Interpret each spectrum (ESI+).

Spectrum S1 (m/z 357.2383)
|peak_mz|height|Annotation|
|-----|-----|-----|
|59.0499|45|C3H7O+|
|74.0971|37||
|81.0705|42|C6H9+|
|95.0861|63|C7H11+|
|105.0702|34||
|110.0609|39||
|119.0856|44|C9H11+|
|142.0864|589|C7H12NO2+|
|171.1170|35||
|195.1171|38||
|239.1404|81|C12H19N2O3+|
|255.1704|628|C13H23N2O3+|
|257.1511|39||
|286.8018|39||
|293.1905|44||
|296.2949|46||
|297.1850|64||
|306.1526|36||
|317.0540|36||
|325.2128|999|C17H29N2O4+ (CH4O lost)|
C18H33N2O5+; most likely C18H32N2O5 as [M+H]+. No structure assigned. Estimated probability 0.72. Observed at 561 s.

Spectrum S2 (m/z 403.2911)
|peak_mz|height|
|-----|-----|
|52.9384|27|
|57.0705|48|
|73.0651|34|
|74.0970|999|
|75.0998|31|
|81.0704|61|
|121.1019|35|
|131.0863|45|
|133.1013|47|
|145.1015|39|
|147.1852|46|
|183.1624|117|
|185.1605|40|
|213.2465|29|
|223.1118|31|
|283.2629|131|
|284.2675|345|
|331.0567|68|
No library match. Formula: undetermined. Low-mass fragments fit 81.0704 C6H9+, 74.0970 C4H12N+. Observed at 562 s.

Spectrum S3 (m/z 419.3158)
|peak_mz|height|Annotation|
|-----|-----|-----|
|57.0706|500|C4H9+|
|71.0862|999|C5H11+|
|74.0970|300||
|85.1016|473|C6H13+|
|125.0960|56|C8H13O+|
|133.1023|61|C10H13+|
|143.0850|60|C11H11+|
|149.0234|811|C8H5O3+|
|181.1223|164|C11H17O2+|
|209.1163|91||
|220.8108|137||
|233.7937|59||
|237.1254|60||
C26H43O4+; most likely C26H42O4 as [M+H]+. No structure assigned. Likely class: Benzene and substituted derivatives. Estimated probability 0.94. Observed at 563 s.
Candidates for C26H42O4 [M+H]+, with the chance of each: Diisononyl phthalate, CC(C)CCCCCCOC(=O)c1ccccc1C(=O)OCCCCCCC(C)C: 0.30; Bis(3,5,5-trimethylhexyl) phthalate, CC(CCOC(=O)c1ccccc1C(=O)OCCC(C)CC(C)(C)C)CC(C)(C)C: 0.05; bis(2,4-dimethylheptyl) benzene-1,2-dicarboxylate, CCCC(C)CC(C)COC(=O)c1ccccc1C(=O)OCC(C)CC(C)CCC: 0.03; something else: 0.62

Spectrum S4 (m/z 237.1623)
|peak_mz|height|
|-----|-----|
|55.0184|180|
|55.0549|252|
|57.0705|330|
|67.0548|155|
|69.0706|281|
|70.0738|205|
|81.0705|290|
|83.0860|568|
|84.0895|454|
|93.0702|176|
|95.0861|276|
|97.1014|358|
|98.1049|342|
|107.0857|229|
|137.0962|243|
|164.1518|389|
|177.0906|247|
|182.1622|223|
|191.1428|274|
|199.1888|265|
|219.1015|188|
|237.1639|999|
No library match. Formula: undetermined. Low-mass fragments fit 107.0857 C8H11+, 97.1014 C7H13+, 95.0861 C7H11+, 93.0702 C7H9+, 83.0860 C6H11+, 81.0705 C6H9+, 69.0706 C5H9+, 67.0548 C5H7+, 57.0705 C4H9+, 55.0549 C4H7+, 55.0184 C3H3O+. Observed at 563 s.

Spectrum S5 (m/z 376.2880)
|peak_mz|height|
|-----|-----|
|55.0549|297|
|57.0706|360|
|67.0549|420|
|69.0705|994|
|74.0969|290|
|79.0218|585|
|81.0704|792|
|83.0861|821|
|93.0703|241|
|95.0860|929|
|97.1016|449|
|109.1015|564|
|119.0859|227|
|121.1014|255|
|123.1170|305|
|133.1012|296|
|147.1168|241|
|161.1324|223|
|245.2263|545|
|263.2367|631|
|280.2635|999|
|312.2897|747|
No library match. Formula: undetermined. Low-mass fragments fit 133.1012 C10H13+, 123.1170 C9H15+, 121.1014 C9H13+, 119.0859 C9H11+, 109.1015 C8H13+, 97.1016 C7H13+, 95.0860 C7H11+, 93.0703 C7H9+, 83.0861 C6H11+, 81.0704 C6H9+, 74.0969 C4H12N+, 69.0705 C5H9+, 67.0549 C5H7+, 57.0706 C4H9+, 55.0549 C4H7+. Observed at 563 s.

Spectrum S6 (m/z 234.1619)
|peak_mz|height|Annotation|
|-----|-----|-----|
|55.0550|352|C4H7+|
|57.0706|360|C4H9+|
|69.0705|541|C5H9+|
|71.0862|140|C5H11+|
|81.0704|250|C6H9+|
|83.0861|919|C6H11+|
|86.0605|136|C4H8NO+|
|93.0703|114|C7H9+|
|95.0859|202|C7H11+|
|97.0652|233|C6H9O+|
|97.1016|666|C7H13+|
|100.0761|295|C5H10NO+|
|107.0859|209|C8H11+|
|111.0808|210|C7H11O+|
|114.0917|231|C6H12NO+|
|121.1014|219|C9H13+|
|125.0963|137|C8H13O+|
|128.1072|122|C7H14NO+|
|163.1482|461||
|181.1586|264||
|198.1853|260|C12H24NO+ (HCl lost)|
|234.1620|999|precursor|
Ion formula probably C12H25ClNO+. Estimated probability 0.54. Observed at 564 s.
Candidates for C12H24ClNO [M+H]+, with the chance of each: 12-chlorododecanamide, NC(=O)CCCCCCCCCCCCl: 0.37; something else: 0.63

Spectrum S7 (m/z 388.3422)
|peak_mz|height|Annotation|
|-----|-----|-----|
|57.0707|119|C4H9+|
|67.0548|78|C5H7+|
|74.0970|999|C4H12N+|
|80.9485|62||
|81.0703|103|C6H9+|
|86.9550|54||
|89.0597|80||
|95.0859|148|C7H11+|
|109.1012|67|C8H13+|
|131.0856|57|C10H11+|
|166.9115|59||
|218.0808|264||
|261.1577|54||
|270.2428|62|C16H32NO2+|
|303.3318|76||
Ion formula probably C22H46NO4+. Estimated probability 0.68. Observed at 567 s.

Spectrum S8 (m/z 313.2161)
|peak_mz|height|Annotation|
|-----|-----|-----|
|69.0705|216|C5H9+|
|95.0859|202|C7H11+|
|105.0339|368|C7H5O+|
|115.0757|259|C6H11O2+|
|131.0854|119|C10H11+|
|143.0856|83|C11H11+|
|147.1168|898|C11H15+|
|157.1014|215|C12H13+|
|169.1012|640|C13H13+|
|171.1169|290|C13H15+|
|173.1325|294|C13H17+|
|183.1167|210|C14H15+|
|185.1325|167|C14H17+|
|187.1482|149|C14H19+|
|195.1170|102|C15H15+|
|197.1326|219|C15H17+|
|211.1481|831|C16H19+|
|225.1637|703|C17H21+ (C4H8O2 lost)|
|253.1587|96|C18H21O+ (C3H8O lost)|
|267.2105|999||
|295.2043|89||
|313.2169|182|precursor|
The ion is C21H29O2+. Likely class: Prenol lipids. Estimated probability 1.00. Observed at 569 s.

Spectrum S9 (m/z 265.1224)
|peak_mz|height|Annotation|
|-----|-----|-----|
|57.0706|33|C4H9+|
|69.0706|23|C5H9+|
|81.0703|63|C6H9+|
|93.0703|35|C7H9+|
|95.0859|43|C7H11+|
|107.0854|23|C8H11+|
|109.1013|32||
|121.1010|30||
|135.1169|28||
|161.1331|30||
|191.1068|51||
|209.0596|210|C14H9O2+ (C4H8 lost)|
|218.0724|28||
|219.0804|34|C16H11O+ (C2H6O lost)|
|219.2670|60||
|221.0604|32|C15H9O2+ (C3H8 lost)|
|223.1131|23|C16H15O+ (C2H2O lost)|
|237.0910|397|C16H13O2+ (C2H4 lost)|
|247.1117|46|C18H15O+ (H2O lost)|
|249.0906|38||
|250.0987|28||
|265.1225|999|precursor|
C18H17O2+; most likely C18H16O2 as [M+H]+. No structure assigned. Estimated probability 0.81. Observed at 573 s.
Candidates for C18H16O2 [M+H]+, with the chance of each: 1,2-diethylanthracene-9,10-dione, CCc1ccc2c(c1CC)C(=O)c1ccccc1C2=O: 0.06; 1,3-diethylanthracene-9,10-dione, CCc1cc(CC)c2c(c1)C(=O)c1ccccc1C2=O: 0.04; 2,3-diethylanthracene-9,10-dione, CCc1cc2c(cc1CC)C(=O)c1ccccc1C2=O: 0.04; something else: 0.86

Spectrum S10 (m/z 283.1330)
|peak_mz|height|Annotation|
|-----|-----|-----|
|57.0707|196|C4H9+|
|81.0708|106|C6H9+|
|95.0861|132|C7H11+|
|105.0704|107|C8H9+|
|109.1020|121|C8H13+|
|149.0966|108|C10H13O+|
|167.1068|119|C10H15O2+|
|171.0812|189|C12H11O+|
|181.1027|111|C14H13+|
|181.1225|262||
|183.1172|106|C14H15+|
|195.1174|171|C15H15+ (C3H4O3 lost)|
|209.1324|121|C16H17+ (C2H2O3 lost)|
|223.1114|103||
|237.0913|222|C16H13O2+ (C2H6O lost)|
|237.1628|99||
|237.1854|870||
|240.1149|105|C16H16O2+•|
|241.1223|214|C16H17O2+ (C2H2O lost)|
|265.1228|999|C18H17O2+ (H2O lost)|
|268.9799|183||
|283.1326|199|precursor|
C18H19O3+; most likely C18H18O3 as [M+H]+. No structure assigned. Estimated probability 0.86. Observed at 573 s.

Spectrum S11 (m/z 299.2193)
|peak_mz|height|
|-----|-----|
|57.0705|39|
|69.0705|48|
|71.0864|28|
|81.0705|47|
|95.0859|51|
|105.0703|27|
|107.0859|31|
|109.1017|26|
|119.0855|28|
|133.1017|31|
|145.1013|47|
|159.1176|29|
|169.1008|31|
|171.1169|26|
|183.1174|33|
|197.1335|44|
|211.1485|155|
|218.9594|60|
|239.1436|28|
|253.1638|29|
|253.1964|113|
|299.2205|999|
The ion is C15H32NaO4+. Another ion of the same compound would help confirm this. Observed at 573 s.

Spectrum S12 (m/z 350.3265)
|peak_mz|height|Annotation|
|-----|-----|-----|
|57.0705|115|C4H9+|
|69.0705|51|C5H9+|
|74.0970|999||
|79.0549|64|C6H7+|
|80.9484|68||
|81.0705|116|C6H9+|
|93.0703|47|C7H9+|
|95.0860|96|C7H11+|
|106.9832|39||
|109.1009|44|C8H13+|
|119.0869|54|C9H11+|
|121.1021|58|C9H13+|
|142.0783|38||
|188.1051|40||
|292.7137|42||
Ion formula probably C19H44NO4+. The call may need more than this one scan. Estimated probability 0.70. Observed at 573 s.

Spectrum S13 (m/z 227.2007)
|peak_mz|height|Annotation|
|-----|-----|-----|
|55.0549|209|C4H7+|
|57.0706|78|C4H9+|
|67.0549|315|C5H7+|
|69.0705|378|C5H9+|
|71.0498|214|C4H7O+|
|79.0546|96|C6H7+|
|81.0705|503|C6H9+|
|83.0861|346|C6H11+|
|85.0654|95|C5H9O+|
|93.0704|288|C7H9+|
|95.0860|852|C7H11+|
|97.1018|151|C7H13+|
|100.1125|219||
|107.0859|212|C8H11+|
|109.1016|782|C8H13+|
|121.1016|248|C9H13+|
|123.1172|96|C9H15+|
|135.1168|305||
|149.1323|149|C11H17+ (C3H10O2 lost)|
|191.1803|94|C14H23+ (2 H2O lost)|
|209.0960|94||
|227.2003|999|precursor|
C14H27O2+; most likely C14H26O2 as [M+H]+. No structure assigned. Estimated probability 0.89. Observed at 574 s.
Candidates for C14H26O2 [M+H]+, with the chance of each: oxacyclopentadecan-8-one, O=C1CCCCCCCOCCCCCC1: 0.06; 14-hydroxytetradec-9-en-2-one, CC(=O)CCCCCCC=CCCCCO: 0.05; tetradeca-5,9-diene-1,14-diol, OCCCCC=CCCC=CCCCCO: 0.04; something else: 0.85

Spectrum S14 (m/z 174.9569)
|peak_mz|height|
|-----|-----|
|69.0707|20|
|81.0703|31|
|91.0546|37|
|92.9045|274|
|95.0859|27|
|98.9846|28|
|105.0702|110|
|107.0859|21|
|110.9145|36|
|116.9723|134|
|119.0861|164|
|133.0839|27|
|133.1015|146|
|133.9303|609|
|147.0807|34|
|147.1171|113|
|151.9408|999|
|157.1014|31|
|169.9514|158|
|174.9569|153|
Likely inorganic or metal-containing ion. Estimated probability 0.80. Observed at 574 s.

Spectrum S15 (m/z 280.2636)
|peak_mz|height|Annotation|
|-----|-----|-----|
|55.0549|62|C4H7+|
|57.0705|81|C4H9+|
|67.0547|146|C5H7+|
|69.0706|214|C5H9+|
|81.0706|204|C6H9+|
|83.0859|142|C6H11+|
|93.0703|44|C7H9+|
|95.0861|223|C7H11+|
|97.1013|95|C7H13+|
|107.0856|70|C8H11+|
|109.1011|161|C8H13+|
|119.0857|46|C9H11+|
|123.1167|94|C9H15+|
|125.0949|44||
|128.1066|43|C7H14NO+|
|135.1168|49|C10H15+|
|138.9946|999||
|147.1153|42||
|212.9516|36||
|245.2266|127|C18H29+ (H2O + NH3 lost)|
|263.2375|84|C18H31O+ (NH3 lost)|
|280.2616|76|precursor|
The ion is C18H34NO+. Estimated probability 0.99. Observed at 578 s.

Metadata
Source given for the study: environmental samples
Mass spectrometer: Q Exactive HF
Preparation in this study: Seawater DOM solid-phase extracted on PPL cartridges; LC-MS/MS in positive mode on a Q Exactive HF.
Sample: material: seawater dissolved organic matter; setting: incubation experiment E1; extract: PPL solid-phase extraction; method: LC-MS/MS positive mode, Q Exactive HF
Study: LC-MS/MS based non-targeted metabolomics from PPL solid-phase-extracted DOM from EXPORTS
